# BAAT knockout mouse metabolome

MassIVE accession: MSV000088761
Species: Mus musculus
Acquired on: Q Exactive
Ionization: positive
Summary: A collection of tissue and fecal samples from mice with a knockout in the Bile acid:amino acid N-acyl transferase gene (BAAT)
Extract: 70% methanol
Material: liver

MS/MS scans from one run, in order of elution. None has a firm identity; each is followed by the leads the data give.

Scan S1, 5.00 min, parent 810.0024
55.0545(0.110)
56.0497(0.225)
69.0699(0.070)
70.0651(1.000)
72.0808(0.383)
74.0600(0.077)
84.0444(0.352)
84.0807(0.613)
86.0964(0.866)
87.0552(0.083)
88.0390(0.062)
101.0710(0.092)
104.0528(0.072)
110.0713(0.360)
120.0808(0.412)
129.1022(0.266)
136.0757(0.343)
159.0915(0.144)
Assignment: Fragments with one fitting formula: 159.0915 C10H11N2+, 110.0713 C5H8N3+, 101.0710 C4H9N2O+, 88.0390 C3H6NO2+, 87.0552 C3H7N2O+, 86.0964 C5H12N+, 84.0807 C5H10N+, 84.0444 C4H6NO+, 74.0600 C3H8NO+, 72.0808 C4H10N+, 70.0651 C4H8N+, 69.0699 C5H9+, 56.0497 C3H6N+, 55.0545 C4H7+. Often a marker: 110.0713 (histidine immonium), 86.0964 (leucine or isoleucine immonium), 84.0807 (lysine or pipecolate immonium); isomers are possible. Formula: undetermined. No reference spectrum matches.

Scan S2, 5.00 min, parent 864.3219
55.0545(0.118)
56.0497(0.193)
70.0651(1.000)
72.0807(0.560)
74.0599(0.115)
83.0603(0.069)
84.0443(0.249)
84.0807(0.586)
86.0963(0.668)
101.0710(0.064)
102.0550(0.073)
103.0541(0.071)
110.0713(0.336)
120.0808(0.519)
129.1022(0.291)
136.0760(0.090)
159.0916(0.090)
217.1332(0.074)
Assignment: Fragments with one fitting formula: 159.0916 C10H11N2+, 110.0713 C5H8N3+, 103.0541 C8H7+, 102.0550 C4H8NO2+, 101.0710 C4H9N2O+, 86.0963 C5H12N+, 84.0807 C5H10N+, 84.0443 C4H6NO+, 83.0603 C4H7N2+, 74.0599 C3H8NO+, 72.0807 C4H10N+, 70.0651 C4H8N+, 56.0497 C3H6N+, 55.0545 C4H7+. Often a marker: 110.0713 (histidine immonium), 86.0963 (leucine or isoleucine immonium), 84.0807 (lysine or pipecolate immonium); isomers are possible. Formula: undetermined. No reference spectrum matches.

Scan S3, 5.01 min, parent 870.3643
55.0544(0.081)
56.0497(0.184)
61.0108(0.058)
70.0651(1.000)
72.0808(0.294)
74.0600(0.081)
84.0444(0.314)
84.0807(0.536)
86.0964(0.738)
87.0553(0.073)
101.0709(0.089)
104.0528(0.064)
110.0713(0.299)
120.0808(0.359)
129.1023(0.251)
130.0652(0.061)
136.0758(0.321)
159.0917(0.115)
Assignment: Fragments with one fitting formula: 159.0917 C10H11N2+, 130.0652 C9H8N+, 110.0713 C5H8N3+, 101.0709 C4H9N2O+, 87.0553 C3H7N2O+, 86.0964 C5H12N+, 84.0807 C5H10N+, 84.0444 C4H6NO+, 74.0600 C3H8NO+, 72.0808 C4H10N+, 70.0651 C4H8N+, 56.0497 C3H6N+, 55.0544 C4H7+. Often a marker: 110.0713 (histidine immonium), 86.0964 (leucine or isoleucine immonium), 84.0807 (lysine or pipecolate immonium); isomers are possible. Formula: undetermined. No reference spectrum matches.

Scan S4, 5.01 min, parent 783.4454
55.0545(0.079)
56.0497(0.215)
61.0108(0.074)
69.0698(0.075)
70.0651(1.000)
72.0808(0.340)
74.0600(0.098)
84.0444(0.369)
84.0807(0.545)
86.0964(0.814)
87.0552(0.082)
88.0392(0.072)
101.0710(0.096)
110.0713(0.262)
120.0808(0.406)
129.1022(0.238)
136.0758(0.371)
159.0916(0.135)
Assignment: Fragments with one fitting formula: 159.0916 C10H11N2+, 110.0713 C5H8N3+, 101.0710 C4H9N2O+, 88.0392 C3H6NO2+, 87.0552 C3H7N2O+, 86.0964 C5H12N+, 84.0807 C5H10N+, 84.0444 C4H6NO+, 74.0600 C3H8NO+, 72.0808 C4H10N+, 70.0651 C4H8N+, 69.0698 C5H9+, 56.0497 C3H6N+, 55.0545 C4H7+. Often a marker: 110.0713 (histidine immonium), 86.0964 (leucine or isoleucine immonium), 84.0807 (lysine or pipecolate immonium); isomers are possible. Formula: undetermined. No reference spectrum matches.

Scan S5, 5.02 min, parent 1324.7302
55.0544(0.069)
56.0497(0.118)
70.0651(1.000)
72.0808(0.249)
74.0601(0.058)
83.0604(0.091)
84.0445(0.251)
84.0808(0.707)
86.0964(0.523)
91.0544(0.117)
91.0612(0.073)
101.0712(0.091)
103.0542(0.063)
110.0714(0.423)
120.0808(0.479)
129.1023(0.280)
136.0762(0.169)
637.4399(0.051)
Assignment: Fragments with one fitting formula: 110.0714 C5H8N3+, 103.0542 C8H7+, 101.0712 C4H9N2O+, 91.0544 C7H7+, 86.0964 C5H12N+, 84.0808 C5H10N+, 84.0445 C4H6NO+, 83.0604 C4H7N2+, 74.0601 C3H8NO+, 72.0808 C4H10N+, 70.0651 C4H8N+, 56.0497 C3H6N+, 55.0544 C4H7+. Often a marker: 110.0714 (histidine immonium), 86.0964 (leucine or isoleucine immonium), 84.0808 (lysine or pipecolate immonium); isomers are possible. Formula: undetermined. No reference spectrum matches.

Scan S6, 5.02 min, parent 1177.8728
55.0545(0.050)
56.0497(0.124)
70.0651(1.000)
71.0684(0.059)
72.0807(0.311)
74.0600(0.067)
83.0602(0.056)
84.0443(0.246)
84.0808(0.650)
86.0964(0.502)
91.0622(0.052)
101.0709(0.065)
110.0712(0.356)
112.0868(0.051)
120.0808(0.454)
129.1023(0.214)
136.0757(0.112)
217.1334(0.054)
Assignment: Fragments with one fitting formula: 112.0868 C5H10N3+, 110.0712 C5H8N3+, 101.0709 C4H9N2O+, 86.0964 C5H12N+, 84.0808 C5H10N+, 84.0443 C4H6NO+, 83.0602 C4H7N2+, 74.0600 C3H8NO+, 72.0807 C4H10N+, 70.0651 C4H8N+, 56.0497 C3H6N+. Often a marker: 110.0712 (histidine immonium), 86.0964 (leucine or isoleucine immonium), 84.0808 (lysine or pipecolate immonium); isomers are possible. Formula: undetermined. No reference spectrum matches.

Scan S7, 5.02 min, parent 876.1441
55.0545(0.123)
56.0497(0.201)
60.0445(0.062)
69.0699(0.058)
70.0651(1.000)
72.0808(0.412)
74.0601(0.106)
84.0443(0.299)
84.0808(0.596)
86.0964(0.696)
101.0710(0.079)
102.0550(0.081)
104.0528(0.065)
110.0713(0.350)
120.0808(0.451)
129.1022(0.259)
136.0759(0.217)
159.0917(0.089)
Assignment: Fragments with one fitting formula: 159.0917 C10H11N2+, 110.0713 C5H8N3+, 102.0550 C4H8NO2+, 101.0710 C4H9N2O+, 86.0964 C5H12N+, 84.0808 C5H10N+, 84.0443 C4H6NO+, 74.0601 C3H8NO+, 72.0808 C4H10N+, 70.0651 C4H8N+, 69.0699 C5H9+, 60.0445 C2H6NO+, 56.0497 C3H6N+, 55.0545 C4H7+. Often a marker: 110.0713 (histidine immonium), 86.0964 (leucine or isoleucine immonium), 84.0808 (lysine or pipecolate immonium); isomers are possible. Formula: undetermined. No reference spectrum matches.

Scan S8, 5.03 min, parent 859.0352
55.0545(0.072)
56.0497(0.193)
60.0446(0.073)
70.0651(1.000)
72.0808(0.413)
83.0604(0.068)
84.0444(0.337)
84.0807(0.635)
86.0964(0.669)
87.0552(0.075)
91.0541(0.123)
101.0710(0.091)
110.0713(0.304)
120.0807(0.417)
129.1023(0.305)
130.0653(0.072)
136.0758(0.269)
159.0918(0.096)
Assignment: Fragments with one fitting formula: 159.0918 C10H11N2+, 130.0653 C9H8N+, 110.0713 C5H8N3+, 101.0710 C4H9N2O+, 91.0541 C7H7+, 87.0552 C3H7N2O+, 86.0964 C5H12N+, 84.0807 C5H10N+, 84.0444 C4H6NO+, 83.0604 C4H7N2+, 72.0808 C4H10N+, 70.0651 C4H8N+, 60.0446 C2H6NO+, 56.0497 C3H6N+, 55.0545 C4H7+. Often a marker: 110.0713 (histidine immonium), 86.0964 (leucine or isoleucine immonium), 84.0807 (lysine or pipecolate immonium); isomers are possible. Formula: undetermined. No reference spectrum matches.

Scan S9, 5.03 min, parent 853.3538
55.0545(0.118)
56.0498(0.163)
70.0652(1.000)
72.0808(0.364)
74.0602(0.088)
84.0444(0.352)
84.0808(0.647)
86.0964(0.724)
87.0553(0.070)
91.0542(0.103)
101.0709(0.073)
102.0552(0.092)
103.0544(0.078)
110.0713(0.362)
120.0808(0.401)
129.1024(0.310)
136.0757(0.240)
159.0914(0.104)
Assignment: Fragments with one fitting formula: 159.0914 C10H11N2+, 110.0713 C5H8N3+, 103.0544 C8H7+, 102.0552 C4H8NO2+, 101.0709 C4H9N2O+, 91.0542 C7H7+, 87.0553 C3H7N2O+, 86.0964 C5H12N+, 84.0808 C5H10N+, 84.0444 C4H6NO+, 74.0602 C3H8NO+, 72.0808 C4H10N+, 70.0652 C4H8N+, 56.0498 C3H6N+, 55.0545 C4H7+. Often a marker: 110.0713 (histidine immonium), 86.0964 (leucine or isoleucine immonium), 84.0808 (lysine or pipecolate immonium); isomers are possible. Formula: undetermined. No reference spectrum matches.

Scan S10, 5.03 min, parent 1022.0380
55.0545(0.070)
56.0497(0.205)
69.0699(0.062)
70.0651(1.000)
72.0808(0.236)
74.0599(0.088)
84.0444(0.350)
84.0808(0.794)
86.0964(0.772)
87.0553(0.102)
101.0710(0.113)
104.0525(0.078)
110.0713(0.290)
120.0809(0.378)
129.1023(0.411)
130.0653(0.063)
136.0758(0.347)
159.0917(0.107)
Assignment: Fragments with one fitting formula: 159.0917 C10H11N2+, 130.0653 C9H8N+, 110.0713 C5H8N3+, 101.0710 C4H9N2O+, 87.0553 C3H7N2O+, 86.0964 C5H12N+, 84.0808 C5H10N+, 84.0444 C4H6NO+, 74.0599 C3H8NO+, 72.0808 C4H10N+, 70.0651 C4H8N+, 69.0699 C5H9+, 56.0497 C3H6N+, 55.0545 C4H7+. Often a marker: 110.0713 (histidine immonium), 86.0964 (leucine or isoleucine immonium), 84.0808 (lysine or pipecolate immonium); isomers are possible. Formula: undetermined. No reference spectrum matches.

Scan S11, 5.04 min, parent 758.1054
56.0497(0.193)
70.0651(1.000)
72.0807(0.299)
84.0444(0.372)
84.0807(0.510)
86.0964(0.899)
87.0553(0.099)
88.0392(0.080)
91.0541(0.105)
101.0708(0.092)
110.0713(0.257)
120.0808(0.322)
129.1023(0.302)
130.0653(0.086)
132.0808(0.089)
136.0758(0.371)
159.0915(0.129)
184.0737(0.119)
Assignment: Fragments with one fitting formula: 159.0915 C10H11N2+, 132.0808 C9H10N+, 130.0653 C9H8N+, 110.0713 C5H8N3+, 101.0708 C4H9N2O+, 91.0541 C7H7+, 88.0392 C3H6NO2+, 87.0553 C3H7N2O+, 86.0964 C5H12N+, 84.0807 C5H10N+, 84.0444 C4H6NO+, 72.0807 C4H10N+, 70.0651 C4H8N+, 56.0497 C3H6N+. Often a marker: 110.0713 (histidine immonium), 84.0807 (lysine or pipecolate immonium), 84.0444 (glutamate or glutamine fragment); isomers are possible. Formula: undetermined. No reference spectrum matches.

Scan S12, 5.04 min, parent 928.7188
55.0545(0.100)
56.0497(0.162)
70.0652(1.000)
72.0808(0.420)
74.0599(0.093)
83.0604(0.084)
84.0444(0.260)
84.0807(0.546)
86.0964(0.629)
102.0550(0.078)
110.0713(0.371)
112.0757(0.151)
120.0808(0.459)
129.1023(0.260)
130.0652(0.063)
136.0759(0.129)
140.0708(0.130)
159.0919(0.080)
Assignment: Fragments with one fitting formula: 159.0919 C10H11N2+, 140.0708 C7H10NO2+, 130.0652 C9H8N+, 112.0757 C6H10NO+, 110.0713 C5H8N3+, 102.0550 C4H8NO2+, 86.0964 C5H12N+, 84.0807 C5H10N+, 84.0444 C4H6NO+, 83.0604 C4H7N2+, 74.0599 C3H8NO+, 72.0808 C4H10N+, 70.0652 C4H8N+, 56.0497 C3H6N+, 55.0545 C4H7+. Often a marker: 110.0713 (histidine immonium), 86.0964 (leucine or isoleucine immonium), 84.0807 (lysine or pipecolate immonium); isomers are possible. Formula: undetermined. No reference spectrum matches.

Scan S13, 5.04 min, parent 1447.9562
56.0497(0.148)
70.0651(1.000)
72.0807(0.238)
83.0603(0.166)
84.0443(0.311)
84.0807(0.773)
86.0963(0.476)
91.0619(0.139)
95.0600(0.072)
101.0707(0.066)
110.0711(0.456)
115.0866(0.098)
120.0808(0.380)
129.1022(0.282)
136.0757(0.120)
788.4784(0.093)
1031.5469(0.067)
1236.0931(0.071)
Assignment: Fragments with one fitting formula: 115.0866 C5H11N2O+, 110.0711 C5H8N3+, 101.0707 C4H9N2O+, 95.0600 C5H7N2+, 86.0963 C5H12N+, 84.0807 C5H10N+, 84.0443 C4H6NO+, 83.0603 C4H7N2+, 72.0807 C4H10N+, 70.0651 C4H8N+, 56.0497 C3H6N+. Often a marker: 110.0711 (histidine immonium), 86.0963 (leucine or isoleucine immonium), 84.0807 (lysine or pipecolate immonium); isomers are possible. Formula: undetermined. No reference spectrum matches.

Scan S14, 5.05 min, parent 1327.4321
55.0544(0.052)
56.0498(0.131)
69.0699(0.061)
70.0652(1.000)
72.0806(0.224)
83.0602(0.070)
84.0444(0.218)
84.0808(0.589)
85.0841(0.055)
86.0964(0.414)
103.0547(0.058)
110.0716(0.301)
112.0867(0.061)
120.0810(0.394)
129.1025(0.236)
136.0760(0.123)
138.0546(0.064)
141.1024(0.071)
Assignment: Fragments with one fitting formula: 141.1024 C7H13N2O+, 138.0546 C7H8NO2+, 112.0867 C5H10N3+, 110.0716 C5H8N3+, 103.0547 C8H7+, 86.0964 C5H12N+, 84.0808 C5H10N+, 84.0444 C4H6NO+, 83.0602 C4H7N2+, 72.0806 C4H10N+, 70.0652 C4H8N+, 69.0699 C5H9+, 56.0498 C3H6N+, 55.0544 C4H7+. Often a marker: 110.0716 (histidine immonium), 86.0964 (leucine or isoleucine immonium), 84.0808 (lysine or pipecolate immonium); isomers are possible. Formula: undetermined. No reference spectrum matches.

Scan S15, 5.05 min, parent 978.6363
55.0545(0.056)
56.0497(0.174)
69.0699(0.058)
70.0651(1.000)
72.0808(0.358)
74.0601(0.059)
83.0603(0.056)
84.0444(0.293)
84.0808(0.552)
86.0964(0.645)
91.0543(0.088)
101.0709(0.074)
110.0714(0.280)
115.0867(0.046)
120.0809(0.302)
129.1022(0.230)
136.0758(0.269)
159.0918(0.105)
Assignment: Fragments with one fitting formula: 159.0918 C10H11N2+, 110.0714 C5H8N3+, 101.0709 C4H9N2O+, 91.0543 C7H7+, 86.0964 C5H12N+, 84.0808 C5H10N+, 84.0444 C4H6NO+, 83.0603 C4H7N2+, 74.0601 C3H8NO+, 72.0808 C4H10N+, 70.0651 C4H8N+, 69.0699 C5H9+, 56.0497 C3H6N+, 55.0545 C4H7+. Often a marker: 110.0714 (histidine immonium), 86.0964 (leucine or isoleucine immonium), 84.0808 (lysine or pipecolate immonium); isomers are possible. Formula: undetermined. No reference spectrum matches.
